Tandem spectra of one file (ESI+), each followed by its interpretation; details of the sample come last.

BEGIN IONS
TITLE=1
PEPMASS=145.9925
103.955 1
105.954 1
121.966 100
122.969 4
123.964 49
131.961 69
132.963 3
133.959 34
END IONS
Reads as inorganic or metal-containing ion. Confidence 0.80. tR 10.4 min.

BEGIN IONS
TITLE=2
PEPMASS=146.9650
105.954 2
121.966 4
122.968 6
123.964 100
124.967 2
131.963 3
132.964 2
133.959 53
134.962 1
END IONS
Reads as inorganic or metal-containing ion. Confidence 0.80. tR 8.0 min.

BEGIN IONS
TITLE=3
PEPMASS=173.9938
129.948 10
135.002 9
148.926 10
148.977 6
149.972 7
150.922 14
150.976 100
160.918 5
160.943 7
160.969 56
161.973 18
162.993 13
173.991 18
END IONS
Reads as inorganic or metal-containing ion. Confidence 0.80. tR 10.1 min.

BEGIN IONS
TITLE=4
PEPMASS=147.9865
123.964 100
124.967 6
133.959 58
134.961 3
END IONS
Reads as inorganic or metal-containing ion. Confidence 0.80. tR 8.5 min.

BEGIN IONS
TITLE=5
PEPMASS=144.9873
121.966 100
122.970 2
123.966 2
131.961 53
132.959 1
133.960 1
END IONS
Reads as inorganic or metal-containing ion. Confidence 0.80. tR 7.5 min.

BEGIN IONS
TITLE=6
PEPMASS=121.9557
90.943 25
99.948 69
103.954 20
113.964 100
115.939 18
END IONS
Reads as inorganic or metal-containing ion. Confidence 0.80. tR 7.4 min.

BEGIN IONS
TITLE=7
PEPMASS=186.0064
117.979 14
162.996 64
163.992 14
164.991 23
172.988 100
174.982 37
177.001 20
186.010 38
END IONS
Reads as iron adduct ion (FeC5H10N2O2+). Confidence 0.70. tR 9.8 min.

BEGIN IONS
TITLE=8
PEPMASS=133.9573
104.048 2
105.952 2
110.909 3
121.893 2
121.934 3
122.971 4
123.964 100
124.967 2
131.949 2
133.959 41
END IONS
Reads as inorganic or metal-containing ion. Confidence 0.80. tR 7.4 min.

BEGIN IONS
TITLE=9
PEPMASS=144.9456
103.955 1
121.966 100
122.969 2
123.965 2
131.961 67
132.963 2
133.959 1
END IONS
Reads as inorganic or metal-containing ion. Confidence 0.80. tR 10.4 min.

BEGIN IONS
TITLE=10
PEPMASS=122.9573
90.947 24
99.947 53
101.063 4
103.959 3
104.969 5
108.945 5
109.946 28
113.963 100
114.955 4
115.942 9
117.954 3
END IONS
Reads as inorganic or metal-containing ion. Confidence 0.80. tR 6.7 min.

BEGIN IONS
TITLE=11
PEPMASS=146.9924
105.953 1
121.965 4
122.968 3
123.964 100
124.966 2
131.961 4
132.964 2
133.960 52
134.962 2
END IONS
Reads as inorganic or metal-containing ion. Confidence 0.80. tR 7.3 min.

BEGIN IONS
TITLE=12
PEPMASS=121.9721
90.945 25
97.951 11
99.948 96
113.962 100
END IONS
Reads as inorganic or metal-containing ion. Confidence 0.80. tR 7.1 min.

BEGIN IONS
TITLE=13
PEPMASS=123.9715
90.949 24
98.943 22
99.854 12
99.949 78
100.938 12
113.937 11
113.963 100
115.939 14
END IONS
Reads as inorganic or metal-containing ion. Confidence 0.80. tR 7.0 min.

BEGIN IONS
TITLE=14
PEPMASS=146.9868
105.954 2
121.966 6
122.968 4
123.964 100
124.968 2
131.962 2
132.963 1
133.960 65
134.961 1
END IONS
Reads as inorganic or metal-containing ion. Confidence 0.80. tR 6.5 min.

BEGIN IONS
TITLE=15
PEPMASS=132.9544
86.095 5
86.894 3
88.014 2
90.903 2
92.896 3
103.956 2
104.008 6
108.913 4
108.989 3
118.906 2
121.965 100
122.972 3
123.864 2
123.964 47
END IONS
Reads as inorganic or metal-containing ion. Confidence 0.80. tR 6.5 min.

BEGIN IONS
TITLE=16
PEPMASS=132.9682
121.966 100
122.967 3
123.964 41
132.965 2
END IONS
Reads as inorganic or metal-containing ion. Confidence 0.80. tR 10.2 min.

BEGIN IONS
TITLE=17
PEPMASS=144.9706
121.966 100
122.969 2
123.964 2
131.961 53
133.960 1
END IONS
Reads as inorganic or metal-containing ion. Confidence 0.80. tR 7.1 min.

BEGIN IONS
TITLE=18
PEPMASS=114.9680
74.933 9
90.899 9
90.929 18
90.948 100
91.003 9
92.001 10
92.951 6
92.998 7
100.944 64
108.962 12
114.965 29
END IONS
Reads as inorganic or metal-containing ion. Confidence 0.80. tR 6.4 min.

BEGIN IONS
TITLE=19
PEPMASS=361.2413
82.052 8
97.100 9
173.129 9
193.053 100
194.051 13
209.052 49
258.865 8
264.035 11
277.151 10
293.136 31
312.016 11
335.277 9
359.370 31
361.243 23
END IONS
Not annotated. tR 8.8 min.

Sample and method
MS platform: maXis
Study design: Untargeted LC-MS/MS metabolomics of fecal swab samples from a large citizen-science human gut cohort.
Run type: blank
Study: AmericanGut3K dataset
